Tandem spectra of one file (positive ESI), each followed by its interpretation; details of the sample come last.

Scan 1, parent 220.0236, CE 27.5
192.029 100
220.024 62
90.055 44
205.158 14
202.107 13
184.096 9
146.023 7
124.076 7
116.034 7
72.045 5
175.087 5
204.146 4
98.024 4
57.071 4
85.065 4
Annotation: Tentative composition C10H6NO5+. (p = 0.62).
Structure candidates for C10H5NO5 [M+H]+, most likely first: 6-nitro-4-oxochromene-3-carbaldehyde, O=Cc1coc2ccc([N+](=O)[O-])cc2c1=O (0.18); none of these (0.82)
Peak assignments: m/z 192.029 C9H6NO4+ (CO lost); m/z 220.024 C10H6NO5+ precursor

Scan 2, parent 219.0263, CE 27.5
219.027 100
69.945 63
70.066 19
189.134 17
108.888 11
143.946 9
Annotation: Likely inorganic or metal-containing ion. (p = 0.65).

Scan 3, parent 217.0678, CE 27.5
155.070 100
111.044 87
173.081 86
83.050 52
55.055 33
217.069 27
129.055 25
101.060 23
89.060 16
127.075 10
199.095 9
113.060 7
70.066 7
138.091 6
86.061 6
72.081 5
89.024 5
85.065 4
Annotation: Tentative composition C7H14NaO6+. This spectrum alone may not be enough to confirm it. (p = 0.78).
Peak assignments: m/z 55.055 C4H7+; m/z 83.050 C5H7O+; m/z 85.065 C5H9O+; m/z 89.024 C3H5O3+; m/z 89.060 C4H9O2+; m/z 101.060 C5H9O2+; m/z 111.044 C6H7O2+; m/z 113.060 C6H9O2+; m/z 129.055 C6H9O3+ (CH5NaO3 lost); m/z 217.069 C7H14NaO6+ precursor

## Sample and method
Species named by the depositors: Houttuynia cordata
Acquired on: Q Exactive
Title: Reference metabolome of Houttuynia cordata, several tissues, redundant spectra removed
